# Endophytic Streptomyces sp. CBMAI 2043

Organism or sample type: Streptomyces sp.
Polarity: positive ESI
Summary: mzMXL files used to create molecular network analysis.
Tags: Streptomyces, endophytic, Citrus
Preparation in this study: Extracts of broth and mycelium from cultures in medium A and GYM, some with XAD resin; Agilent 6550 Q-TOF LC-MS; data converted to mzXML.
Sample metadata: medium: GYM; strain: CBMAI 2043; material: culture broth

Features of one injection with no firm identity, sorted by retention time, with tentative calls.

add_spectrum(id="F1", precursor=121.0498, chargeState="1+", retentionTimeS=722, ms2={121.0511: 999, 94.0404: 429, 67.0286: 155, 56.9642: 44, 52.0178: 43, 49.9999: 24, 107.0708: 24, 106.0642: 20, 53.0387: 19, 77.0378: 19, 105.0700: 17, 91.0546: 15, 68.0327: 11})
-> [M+H]+ of C5H4N4; best candidate, uncertain: Purine, c1ncc2nc[nH]c2n1.
Annotated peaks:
121.0511 C5H5N4+ precursor
94.0404 C4H4N3+ (HCN lost)
67.0286 C3H3N2+ (C2H2N2 lost)
52.0178 C3H2N+ (C2H3N3 lost)
Chance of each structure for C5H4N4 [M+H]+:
Purine, c1ncc2nc[nH]c2n1 69%
2,4,7,8-tetrazabicyclo[4.2.1]nona-1(8),2,4,6(9)-tetraene, C1=NC=Nc2cc1[nH]n2 3%
other 28%

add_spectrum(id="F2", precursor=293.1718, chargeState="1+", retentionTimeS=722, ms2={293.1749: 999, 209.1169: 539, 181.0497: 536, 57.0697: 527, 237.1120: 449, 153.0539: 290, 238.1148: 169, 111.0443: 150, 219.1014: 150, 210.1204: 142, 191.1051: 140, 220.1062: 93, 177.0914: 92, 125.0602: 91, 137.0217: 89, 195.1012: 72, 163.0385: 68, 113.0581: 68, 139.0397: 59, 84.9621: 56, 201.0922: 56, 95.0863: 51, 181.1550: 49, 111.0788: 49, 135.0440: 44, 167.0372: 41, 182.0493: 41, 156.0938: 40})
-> Tentative composition C17H25O4+. This scan alone may not settle the call.
Annotated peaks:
293.1749 C17H25O4+ precursor
237.1120 C13H17O4+ (C4H8 lost)
219.1014 C13H15O3+ (C4H10O lost)
209.1169 C12H17O3+ (C5H8O lost)
195.1012 C11H15O3+ (C6H10O lost)
181.0497 C9H9O4+
177.0914 C11H13O2+
163.0385 C9H7O3+
153.0539 C8H9O3+
139.0397 C7H7O3+
135.0440 C8H7O2+
125.0602 C7H9O2+
111.0443 C6H7O2+
95.0863 C7H11+
57.0697 C4H9+

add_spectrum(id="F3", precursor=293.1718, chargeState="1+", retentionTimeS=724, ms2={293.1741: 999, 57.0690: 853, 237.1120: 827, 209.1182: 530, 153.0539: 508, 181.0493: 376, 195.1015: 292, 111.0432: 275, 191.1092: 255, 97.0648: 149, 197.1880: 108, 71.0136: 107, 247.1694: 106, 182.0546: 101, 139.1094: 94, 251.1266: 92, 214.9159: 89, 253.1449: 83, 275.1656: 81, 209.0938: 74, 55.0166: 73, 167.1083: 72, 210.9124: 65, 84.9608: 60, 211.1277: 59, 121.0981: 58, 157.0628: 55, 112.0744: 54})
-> Tentative composition C17H25O4+. This scan alone may not settle the call.
Annotated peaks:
293.1741 C17H25O4+ precursor
251.1266 C14H19O4+ (C3H6 lost)
247.1694 C16H23O2+ (CH2O2 lost)
237.1120 C13H17O4+ (C4H8 lost)
209.1182 C12H17O3+ (C5H8O lost)
195.1015 C11H15O3+ (C6H10O lost)
181.0493 C9H9O4+
153.0539 C8H9O3+
111.0432 C6H7O2+
97.0648 C6H9O+
71.0136 C3H3O2+
57.0690 C4H9+

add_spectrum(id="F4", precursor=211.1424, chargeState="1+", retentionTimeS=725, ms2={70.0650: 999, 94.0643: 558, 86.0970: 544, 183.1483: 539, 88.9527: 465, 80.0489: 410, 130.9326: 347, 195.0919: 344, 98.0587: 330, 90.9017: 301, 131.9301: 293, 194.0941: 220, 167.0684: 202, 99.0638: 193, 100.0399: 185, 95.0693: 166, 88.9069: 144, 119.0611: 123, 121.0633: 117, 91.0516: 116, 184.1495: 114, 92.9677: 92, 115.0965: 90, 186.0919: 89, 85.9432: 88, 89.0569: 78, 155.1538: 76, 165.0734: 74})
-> Ion formula C11H19N2O2+; adduct and structure open.

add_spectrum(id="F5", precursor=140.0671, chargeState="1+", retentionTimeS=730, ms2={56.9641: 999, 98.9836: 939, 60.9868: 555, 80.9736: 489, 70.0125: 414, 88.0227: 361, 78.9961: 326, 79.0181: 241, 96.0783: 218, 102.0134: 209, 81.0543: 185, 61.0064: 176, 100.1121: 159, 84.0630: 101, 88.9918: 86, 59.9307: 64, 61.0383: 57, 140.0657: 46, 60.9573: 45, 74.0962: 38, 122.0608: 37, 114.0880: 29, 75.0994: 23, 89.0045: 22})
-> Neutral losses: CO2 to 96.0783.

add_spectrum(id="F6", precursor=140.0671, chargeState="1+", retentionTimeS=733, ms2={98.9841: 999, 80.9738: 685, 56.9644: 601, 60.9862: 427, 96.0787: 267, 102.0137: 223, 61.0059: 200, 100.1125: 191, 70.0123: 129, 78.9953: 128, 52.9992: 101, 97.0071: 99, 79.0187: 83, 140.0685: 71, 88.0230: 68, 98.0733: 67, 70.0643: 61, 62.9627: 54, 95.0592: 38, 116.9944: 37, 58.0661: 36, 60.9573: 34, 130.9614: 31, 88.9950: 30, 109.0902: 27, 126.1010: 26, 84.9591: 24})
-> Tentative composition C5H11NNaO2+. This spectrum alone may not be enough to confirm it. Much of the strong signal is not assigned to this ion.

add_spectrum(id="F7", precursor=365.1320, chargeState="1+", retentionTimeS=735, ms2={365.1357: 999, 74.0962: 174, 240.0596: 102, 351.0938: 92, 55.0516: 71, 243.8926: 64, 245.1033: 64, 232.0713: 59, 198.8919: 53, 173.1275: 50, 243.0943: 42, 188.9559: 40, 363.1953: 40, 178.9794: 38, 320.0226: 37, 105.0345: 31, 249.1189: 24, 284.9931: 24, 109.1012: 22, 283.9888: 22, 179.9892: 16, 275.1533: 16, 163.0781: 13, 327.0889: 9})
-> Small ions: 109.1012 C8H13+, 74.0962 C4H12N+.

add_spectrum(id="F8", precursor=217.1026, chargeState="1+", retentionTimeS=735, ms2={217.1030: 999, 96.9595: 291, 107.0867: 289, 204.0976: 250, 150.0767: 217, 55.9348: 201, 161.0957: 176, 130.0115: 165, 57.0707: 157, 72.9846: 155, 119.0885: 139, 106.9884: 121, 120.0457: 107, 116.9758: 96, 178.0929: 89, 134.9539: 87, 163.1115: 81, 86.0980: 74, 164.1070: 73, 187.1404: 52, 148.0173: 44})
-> Small ions: 57.0707 C4H9+.

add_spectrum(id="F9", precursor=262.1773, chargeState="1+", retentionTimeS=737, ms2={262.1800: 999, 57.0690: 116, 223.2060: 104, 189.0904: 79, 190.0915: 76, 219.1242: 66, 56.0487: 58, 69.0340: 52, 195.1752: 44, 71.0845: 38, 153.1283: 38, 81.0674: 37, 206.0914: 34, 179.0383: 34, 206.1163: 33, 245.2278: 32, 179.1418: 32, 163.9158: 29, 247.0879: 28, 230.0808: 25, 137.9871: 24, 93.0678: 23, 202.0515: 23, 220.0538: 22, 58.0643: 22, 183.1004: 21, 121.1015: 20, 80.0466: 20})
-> Tentative composition C16H24NO2+.

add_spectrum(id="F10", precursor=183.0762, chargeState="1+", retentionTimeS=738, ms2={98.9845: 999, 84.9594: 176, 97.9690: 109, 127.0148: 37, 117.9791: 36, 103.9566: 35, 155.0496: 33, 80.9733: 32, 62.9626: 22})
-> Tentatively Triethyl phosphate, CCOP(=O)(OCC)OCC or a related isomer (C6H15O4P, [M+H]+). Likely class: Organic phosphoric acids and derivatives.
Annotated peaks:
98.9845 H4O4P+ (C6H12 lost)
Chance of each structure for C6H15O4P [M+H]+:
Triethyl phosphate, CCOP(=O)(OCC)OCC 40%
other 60%

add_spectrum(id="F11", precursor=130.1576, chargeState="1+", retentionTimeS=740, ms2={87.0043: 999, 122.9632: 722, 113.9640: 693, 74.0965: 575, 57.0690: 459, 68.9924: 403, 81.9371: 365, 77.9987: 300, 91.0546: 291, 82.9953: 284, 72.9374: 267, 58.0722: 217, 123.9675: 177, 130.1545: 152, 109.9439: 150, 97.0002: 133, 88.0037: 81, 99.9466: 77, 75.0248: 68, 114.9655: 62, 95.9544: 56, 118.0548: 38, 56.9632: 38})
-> Tentative composition C8H20N+. Much of the strong signal is not assigned to this ion.

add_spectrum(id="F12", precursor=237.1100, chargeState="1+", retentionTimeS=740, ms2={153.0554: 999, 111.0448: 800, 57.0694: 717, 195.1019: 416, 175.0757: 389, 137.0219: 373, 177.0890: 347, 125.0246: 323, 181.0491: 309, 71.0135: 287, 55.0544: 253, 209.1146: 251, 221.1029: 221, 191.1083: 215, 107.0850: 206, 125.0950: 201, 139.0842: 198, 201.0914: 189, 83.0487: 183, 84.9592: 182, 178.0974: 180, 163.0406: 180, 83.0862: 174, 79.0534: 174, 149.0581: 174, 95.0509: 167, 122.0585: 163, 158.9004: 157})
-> Neutral losses: 2 H2O to 201.0914, C2H2O to 195.1019, C4H8 to 181.0491. Small ions: 111.0448 C6H7O2+, 107.0850 C8H11+, 83.0862 C6H11+, 79.0534 C6H7+, 71.0135 C3H3O2+, 57.0694 C4H9+, 55.0544 C4H7+.

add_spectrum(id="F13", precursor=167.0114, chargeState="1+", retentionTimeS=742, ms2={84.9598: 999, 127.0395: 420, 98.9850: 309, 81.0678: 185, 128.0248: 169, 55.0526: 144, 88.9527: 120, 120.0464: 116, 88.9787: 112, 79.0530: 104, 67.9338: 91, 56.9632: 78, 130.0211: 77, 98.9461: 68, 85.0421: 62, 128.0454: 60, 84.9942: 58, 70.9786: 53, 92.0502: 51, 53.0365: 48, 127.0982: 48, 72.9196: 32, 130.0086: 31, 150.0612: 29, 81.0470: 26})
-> Not annotated.

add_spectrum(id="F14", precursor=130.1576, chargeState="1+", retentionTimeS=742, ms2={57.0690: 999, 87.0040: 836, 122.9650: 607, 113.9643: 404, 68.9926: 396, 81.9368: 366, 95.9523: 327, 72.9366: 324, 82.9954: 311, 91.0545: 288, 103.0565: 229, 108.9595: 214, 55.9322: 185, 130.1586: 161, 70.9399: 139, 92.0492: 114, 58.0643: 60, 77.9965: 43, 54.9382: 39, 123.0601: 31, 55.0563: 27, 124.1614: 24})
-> Tentative composition C8H20N+. Much of the strong signal is not assigned to this ion.

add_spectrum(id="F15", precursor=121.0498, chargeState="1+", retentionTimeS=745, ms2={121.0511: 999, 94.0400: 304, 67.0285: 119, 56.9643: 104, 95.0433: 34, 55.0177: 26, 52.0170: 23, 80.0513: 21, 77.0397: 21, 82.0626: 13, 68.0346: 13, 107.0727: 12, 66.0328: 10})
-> [M+H]+ of C5H4N4, probably Purine, c1ncc2nc[nH]c2n1.
Annotated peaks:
121.0511 C5H5N4+ precursor
94.0400 C4H4N3+ (HCN lost)
67.0285 C3H3N2+ (C2H2N2 lost)
Chance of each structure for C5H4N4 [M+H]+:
Purine, c1ncc2nc[nH]c2n1 70%
2,4,7,8-tetrazabicyclo[4.2.1]nona-1(8),2,4,6(9)-tetraene, C1=NC=Nc2cc1[nH]n2 3%
other 27%

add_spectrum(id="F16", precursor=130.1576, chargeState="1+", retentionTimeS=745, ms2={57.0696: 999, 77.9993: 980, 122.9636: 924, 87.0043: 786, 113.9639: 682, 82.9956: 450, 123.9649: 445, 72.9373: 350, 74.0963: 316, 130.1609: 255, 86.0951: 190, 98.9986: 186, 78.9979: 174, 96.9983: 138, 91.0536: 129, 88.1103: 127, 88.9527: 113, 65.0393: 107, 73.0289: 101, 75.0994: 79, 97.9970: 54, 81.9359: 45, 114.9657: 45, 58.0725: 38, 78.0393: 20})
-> Tentative composition C8H20N+. Much of the strong signal is not assigned to this ion.

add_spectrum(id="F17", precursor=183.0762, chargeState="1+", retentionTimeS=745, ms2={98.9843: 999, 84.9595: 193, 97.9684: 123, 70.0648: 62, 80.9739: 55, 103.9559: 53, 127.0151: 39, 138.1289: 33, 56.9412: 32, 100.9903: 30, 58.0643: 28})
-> Tentative composition C6H16O4P+. This spectrum alone may not be enough to confirm it.
Annotated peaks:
98.9843 H4O4P+ (C6H12 lost)
80.9739 H2O3P+
Chance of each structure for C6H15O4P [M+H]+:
Triethyl phosphate, CCOP(=O)(OCC)OCC 50%
other 50%

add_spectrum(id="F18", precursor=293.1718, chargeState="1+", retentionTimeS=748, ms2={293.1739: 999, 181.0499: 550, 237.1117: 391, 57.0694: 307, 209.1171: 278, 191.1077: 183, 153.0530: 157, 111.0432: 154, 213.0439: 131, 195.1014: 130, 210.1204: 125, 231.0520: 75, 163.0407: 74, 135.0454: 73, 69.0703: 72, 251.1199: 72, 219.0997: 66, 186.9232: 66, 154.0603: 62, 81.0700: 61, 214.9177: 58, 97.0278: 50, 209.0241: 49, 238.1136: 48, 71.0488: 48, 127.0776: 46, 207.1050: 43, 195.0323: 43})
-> Tentative composition C17H25O4+. This scan alone may not settle the call.
Annotated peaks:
293.1739 C17H25O4+ precursor
237.1117 C13H17O4+ (C4H8 lost)
209.1171 C12H17O3+ (C5H8O lost)
195.1014 C11H15O3+ (C6H10O lost)
181.0499 C9H9O4+
111.0432 C6H7O2+
97.0278 C5H5O2+
81.0700 C6H9+
71.0488 C4H7O+
69.0703 C5H9+
57.0694 C4H9+

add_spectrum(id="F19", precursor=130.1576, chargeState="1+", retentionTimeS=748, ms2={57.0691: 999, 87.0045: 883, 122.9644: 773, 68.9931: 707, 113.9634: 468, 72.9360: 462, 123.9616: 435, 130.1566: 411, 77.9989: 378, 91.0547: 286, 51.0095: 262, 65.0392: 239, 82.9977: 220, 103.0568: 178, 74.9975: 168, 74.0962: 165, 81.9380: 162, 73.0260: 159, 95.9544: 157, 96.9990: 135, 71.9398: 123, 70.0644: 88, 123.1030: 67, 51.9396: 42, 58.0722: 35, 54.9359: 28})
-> Tentative composition C8H20N+. Much of the strong signal is not assigned to this ion.
